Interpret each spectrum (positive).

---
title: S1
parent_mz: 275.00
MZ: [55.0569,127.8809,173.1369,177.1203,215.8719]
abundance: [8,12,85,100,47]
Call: Reads as inorganic or metal-containing ion. A better scan would help confirm this. Eluted at 1080 s.

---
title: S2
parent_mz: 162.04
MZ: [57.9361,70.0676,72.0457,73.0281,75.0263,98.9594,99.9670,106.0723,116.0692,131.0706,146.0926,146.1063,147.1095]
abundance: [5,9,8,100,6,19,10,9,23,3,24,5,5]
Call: Low-mass fragments fit 73.0281 C3H5O2+. No formula scored well. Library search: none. Eluted at 1080 s.

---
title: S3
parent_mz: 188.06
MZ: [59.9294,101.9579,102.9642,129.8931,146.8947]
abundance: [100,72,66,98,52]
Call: Reads as inorganic or metal-containing ion. Eluted at 1080 s.

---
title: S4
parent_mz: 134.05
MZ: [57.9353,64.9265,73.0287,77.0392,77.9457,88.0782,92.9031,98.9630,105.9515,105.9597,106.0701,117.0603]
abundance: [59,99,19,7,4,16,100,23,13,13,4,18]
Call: Reads as inorganic or metal-containing ion. Eluted at 1081 s.

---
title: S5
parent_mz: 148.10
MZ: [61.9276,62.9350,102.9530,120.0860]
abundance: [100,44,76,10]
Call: Reads as inorganic or metal-containing ion. A better scan would help confirm this. Eluted at 1081 s.

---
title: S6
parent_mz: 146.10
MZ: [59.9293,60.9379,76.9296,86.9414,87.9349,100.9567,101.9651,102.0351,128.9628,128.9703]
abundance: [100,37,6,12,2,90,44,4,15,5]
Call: Reads as inorganic or metal-containing ion. Eluted at 1081 s.

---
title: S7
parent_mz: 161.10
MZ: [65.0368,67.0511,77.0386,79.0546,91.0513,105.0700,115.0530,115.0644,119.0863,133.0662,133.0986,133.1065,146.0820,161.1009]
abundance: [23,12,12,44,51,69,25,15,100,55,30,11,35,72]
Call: No formula scored well. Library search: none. Eluted at 1081 s.

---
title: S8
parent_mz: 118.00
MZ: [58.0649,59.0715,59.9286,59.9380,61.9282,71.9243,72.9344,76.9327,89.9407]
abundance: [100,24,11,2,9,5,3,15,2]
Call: Reads as inorganic or metal-containing ion. A better scan would help confirm this. Eluted at 1082 s.

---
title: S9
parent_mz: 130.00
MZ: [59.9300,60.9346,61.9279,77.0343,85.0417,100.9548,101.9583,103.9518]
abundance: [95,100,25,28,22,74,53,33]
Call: Reads as inorganic or metal-containing ion. Eluted at 1082 s.

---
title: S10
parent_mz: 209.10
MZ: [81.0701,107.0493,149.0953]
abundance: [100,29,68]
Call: Reads as inorganic or metal-containing ion. A better scan would help confirm this. Eluted at 1082 s.

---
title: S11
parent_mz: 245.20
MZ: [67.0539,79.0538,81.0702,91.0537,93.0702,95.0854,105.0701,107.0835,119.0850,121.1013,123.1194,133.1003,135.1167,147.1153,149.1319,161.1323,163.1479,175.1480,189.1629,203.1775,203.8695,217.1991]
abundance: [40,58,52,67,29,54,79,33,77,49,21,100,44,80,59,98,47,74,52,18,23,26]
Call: Reads as inorganic or metal-containing ion. A better scan would help confirm this. Eluted at 1082 s.

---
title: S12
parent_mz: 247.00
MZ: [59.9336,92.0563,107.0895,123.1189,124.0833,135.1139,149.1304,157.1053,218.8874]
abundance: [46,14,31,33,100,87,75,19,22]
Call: Reads as inorganic or metal-containing ion. A better scan would help confirm this. Eluted at 1082 s.

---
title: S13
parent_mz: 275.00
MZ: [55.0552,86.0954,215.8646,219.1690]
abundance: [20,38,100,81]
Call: Reads as inorganic or metal-containing ion. A better scan would help confirm this. Eluted at 1082 s.

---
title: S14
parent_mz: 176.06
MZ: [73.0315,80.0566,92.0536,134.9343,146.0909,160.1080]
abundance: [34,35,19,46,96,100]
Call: Reads as inorganic or metal-containing ion. A better scan would help confirm this. Eluted at 1083 s.

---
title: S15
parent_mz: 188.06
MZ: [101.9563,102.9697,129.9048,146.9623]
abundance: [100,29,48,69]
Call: Reads as inorganic or metal-containing ion. A better scan would help confirm this. Eluted at 1083 s.

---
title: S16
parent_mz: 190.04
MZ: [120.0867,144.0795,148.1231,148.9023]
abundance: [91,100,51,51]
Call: Reads as inorganic or metal-containing ion. A better scan would help confirm this. Eluted at 1083 s.

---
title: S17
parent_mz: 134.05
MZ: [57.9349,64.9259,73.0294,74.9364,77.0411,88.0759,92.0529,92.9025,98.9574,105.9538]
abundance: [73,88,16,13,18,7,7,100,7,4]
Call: Reads as inorganic or metal-containing ion. Eluted at 1083 s.

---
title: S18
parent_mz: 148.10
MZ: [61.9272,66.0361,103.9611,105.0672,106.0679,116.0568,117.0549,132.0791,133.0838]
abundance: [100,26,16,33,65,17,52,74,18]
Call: Reads as inorganic or metal-containing ion. A better scan would help confirm this. Eluted at 1083 s.

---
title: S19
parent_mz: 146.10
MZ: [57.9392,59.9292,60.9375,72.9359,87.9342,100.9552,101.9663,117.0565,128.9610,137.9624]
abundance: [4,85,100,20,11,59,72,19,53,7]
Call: Reads as inorganic or metal-containing ion. Eluted at 1084 s.

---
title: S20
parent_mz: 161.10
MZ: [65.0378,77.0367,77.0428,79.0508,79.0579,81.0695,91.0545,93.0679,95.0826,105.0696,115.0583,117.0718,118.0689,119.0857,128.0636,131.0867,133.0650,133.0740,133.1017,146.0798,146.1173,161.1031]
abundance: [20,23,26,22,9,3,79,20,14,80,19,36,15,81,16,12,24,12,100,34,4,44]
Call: No formula scored well. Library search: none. Eluted at 1084 s.

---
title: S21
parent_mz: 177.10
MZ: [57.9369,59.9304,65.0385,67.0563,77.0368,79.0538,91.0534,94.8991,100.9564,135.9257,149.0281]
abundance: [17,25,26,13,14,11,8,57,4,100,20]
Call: Low-mass fragments fit 79.0538 C6H7+, 65.0385 C5H5+. No formula scored well. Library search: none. Eluted at 1084 s.

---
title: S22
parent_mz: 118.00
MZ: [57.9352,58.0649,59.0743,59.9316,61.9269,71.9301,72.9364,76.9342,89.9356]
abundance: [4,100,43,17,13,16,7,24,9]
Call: Reads as inorganic or metal-containing ion. A better scan would help confirm this. Eluted at 1084 s.

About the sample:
Source: Mus musculus
Instrument: ABI Sciex 5600 TripleTOF
Study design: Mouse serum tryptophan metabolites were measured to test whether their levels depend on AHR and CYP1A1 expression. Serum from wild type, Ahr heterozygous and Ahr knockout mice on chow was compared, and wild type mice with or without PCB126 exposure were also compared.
Sample: material: serum; treatment: none (chow diet); genotype: Ahr knockout (Ahr-/-); chromatography: Reversed phase; ACQUITY UPLC BEH C18 (100 x 2.1mm,1.7um)
Title: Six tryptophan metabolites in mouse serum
